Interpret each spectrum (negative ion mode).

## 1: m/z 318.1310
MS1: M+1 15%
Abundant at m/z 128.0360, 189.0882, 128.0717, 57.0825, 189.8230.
Ion formula probably C12H20N3O7-. tR 14.1 min. Energy setting: 77.
Peak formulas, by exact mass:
- 189.0882 C7H13N2O4-
- 128.0717 C6H10NO2-
- 128.0360 C5H6NO3-

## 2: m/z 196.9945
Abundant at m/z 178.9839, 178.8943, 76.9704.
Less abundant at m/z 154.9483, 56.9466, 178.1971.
Likely inorganic or metal-containing ion. tR 14.1 min. Energy setting: 77.

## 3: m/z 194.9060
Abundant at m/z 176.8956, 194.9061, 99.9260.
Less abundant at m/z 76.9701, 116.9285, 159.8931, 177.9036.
Likely inorganic or metal-containing ion. tR 14.1 min. Energy setting: 77.

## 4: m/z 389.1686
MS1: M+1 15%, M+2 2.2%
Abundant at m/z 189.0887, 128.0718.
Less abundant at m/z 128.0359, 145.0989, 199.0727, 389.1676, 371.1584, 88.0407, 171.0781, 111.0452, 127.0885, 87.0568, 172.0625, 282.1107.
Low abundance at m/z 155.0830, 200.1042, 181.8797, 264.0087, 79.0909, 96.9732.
Likely alanyl-gamma-glutamyl-meso-diaminopimelic acid, CC(N)C(=O)NC(CCC(=O)NC(CCCC(N)C(=O)O)C(=O)O)C(=O)O or a close isomer (C15H26N4O8, [M-H]-). tR 14.1 min. Energy setting: 77.
Peak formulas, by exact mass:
- 389.1676 C15H25N4O8- precursor
- 371.1584 C15H23N4O7-
- 200.1042 C8H14N3O3-
- 199.0727 C8H11N2O4-
- 189.0887 C7H13N2O4-
- 172.0625 C7H10NO4-
- 171.0781 C7H11N2O3-
- 155.0830 C7H11N2O2-
- 145.0989 C6H13N2O2-
- 128.0718 C6H10NO2-
- 128.0359 C5H6NO3-
- 127.0885 C6H11N2O-
- 111.0452 C6H7O2-
- 88.0407 C3H6NO2-
- 87.0568 C3H7N2O-
Chance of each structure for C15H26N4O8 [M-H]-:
- alanyl-gamma-glutamyl-meso-diaminopimelic acid, CC(N)C(=O)NC(CCC(=O)NC(CCCC(N)C(=O)O)C(=O)O)C(=O)O (0.74)
- CC(N)C(=O)NC(CCC(=O)O)C(=O)NC(CCCC(N)C(=O)O)C(=O)O (0.05)
- not listed (0.21)

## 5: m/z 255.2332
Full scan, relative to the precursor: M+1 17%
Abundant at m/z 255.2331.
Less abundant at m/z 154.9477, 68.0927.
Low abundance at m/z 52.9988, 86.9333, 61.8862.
The ion is C16H31O2-. tR 14.1 min. Energy setting: 77.

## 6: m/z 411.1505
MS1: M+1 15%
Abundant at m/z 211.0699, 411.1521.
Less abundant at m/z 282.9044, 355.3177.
Likely alanyl-gamma-glutamyl-meso-diaminopimelic acid, CC(N)C(=O)NC(CCC(=O)NC(CCCC(N)C(=O)O)C(=O)O)C(=O)O or a close isomer (C15H26N4O8, [M+Na-2H]-). Another ion of the same compound would help confirm this. tR 14.1 min. Energy setting: 77.
Peak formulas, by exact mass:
- 411.1521 C15H24N4NaO8- precursor
- 211.0699 C7H12N2NaO4-

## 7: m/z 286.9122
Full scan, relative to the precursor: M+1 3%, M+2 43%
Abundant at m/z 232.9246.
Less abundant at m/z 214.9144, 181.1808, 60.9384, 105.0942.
Likely inorganic or metal-containing ion. tR 14.1 min. Energy setting: 77.

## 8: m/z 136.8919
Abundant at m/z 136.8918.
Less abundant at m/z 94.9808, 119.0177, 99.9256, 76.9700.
Likely inorganic or metal-containing ion. The spectrum may be mixed. tR 14.1 min. Energy setting: 77.

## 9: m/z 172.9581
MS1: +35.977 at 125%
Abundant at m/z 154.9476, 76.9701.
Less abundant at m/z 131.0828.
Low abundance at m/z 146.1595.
Ion formula probably C2H5O5S2-. A better scan would help confirm this. tR 14.2 min. Energy setting: 77.
Peak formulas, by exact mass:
- 154.9476 C2H3O4S2-
- 76.9701 CHO2S-

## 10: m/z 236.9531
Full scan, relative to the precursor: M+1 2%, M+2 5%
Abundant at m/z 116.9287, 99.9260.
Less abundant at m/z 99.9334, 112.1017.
Likely inorganic or metal-containing ion. A better scan would help confirm this. tR 14.2 min. Energy setting: 77.

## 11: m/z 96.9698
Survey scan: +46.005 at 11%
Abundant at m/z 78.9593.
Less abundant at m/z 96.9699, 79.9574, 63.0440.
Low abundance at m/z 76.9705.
Ion formula probably CH2ClO3-. A better scan would help confirm this. tR 14.2 min. Energy setting: 77.
Peak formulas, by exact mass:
- 96.9699 CH2ClO3- precursor
- 78.9593 CClO2-
Chance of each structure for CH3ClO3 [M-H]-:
- chloromethanetriol, OC(O)(O)Cl (0.23)
- not listed (0.77)

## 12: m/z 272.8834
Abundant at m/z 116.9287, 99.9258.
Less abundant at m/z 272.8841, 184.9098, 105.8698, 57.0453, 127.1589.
Likely inorganic or metal-containing ion. tR 14.2 min. Energy setting: 77.

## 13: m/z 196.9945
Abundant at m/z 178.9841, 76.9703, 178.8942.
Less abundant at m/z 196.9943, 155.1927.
Likely inorganic or metal-containing ion. A better scan would help confirm this. tR 14.2 min. Energy setting: 77.

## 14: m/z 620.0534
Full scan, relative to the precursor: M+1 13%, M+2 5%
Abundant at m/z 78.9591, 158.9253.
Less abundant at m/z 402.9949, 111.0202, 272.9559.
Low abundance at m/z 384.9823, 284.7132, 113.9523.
Tentatively CC(=O)NC1C(OP(=O)(O)OP(=O)(O)OCC2OC(n3ccc(=O)[nH]c3=O)C(O)C2O)OC(C(=O)O)C(O)C1O (C17H25N3O18P2, [M-H]-). tR 14.2 min. Energy setting: 77.
Peak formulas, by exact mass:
- 402.9949 C9H13N2O12P2-
- 384.9823 C10H10O14P-
- 111.0202 C4H3N2O2-
- 78.9591 O3P-
Chance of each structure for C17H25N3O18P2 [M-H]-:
- CC(=O)NC1C(OP(=O)(O)OP(=O)(O)OCC2OC(n3ccc(=O)[nH]c3=O)C(O)C2O)OC(C(=O)O)C(O)C1O (0.69)
- CC(=O)NC1C(O)OC(C(=O)OP(=O)(O)OP(=O)(O)OCC2OC(n3ccc(=O)[nH]c3=O)C(O)C2O)C(O)C1O (0.05)
- CC(=O)NC1C(O)OC(C(=O)OC2C(COP(=O)(O)OP(=O)(O)O)OC(n3ccc(=O)[nH]c3=O)C2O)C(O)C1O (0.04)
- not listed (0.22)

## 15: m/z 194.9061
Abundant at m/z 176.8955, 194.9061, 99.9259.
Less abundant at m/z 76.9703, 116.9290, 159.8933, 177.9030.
Likely inorganic or metal-containing ion. tR 14.2 min. Energy setting: 77.

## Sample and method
Source: Escherichia coli
Acquired on: Thermo Orbitrap Exploris 240
Preparation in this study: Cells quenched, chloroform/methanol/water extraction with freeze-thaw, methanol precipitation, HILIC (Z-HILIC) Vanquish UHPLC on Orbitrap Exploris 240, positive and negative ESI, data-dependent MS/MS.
This injection: time: 4 h; material: bacterial cell pellet; strain: clinical isolate; dose: 4x MIC
Study: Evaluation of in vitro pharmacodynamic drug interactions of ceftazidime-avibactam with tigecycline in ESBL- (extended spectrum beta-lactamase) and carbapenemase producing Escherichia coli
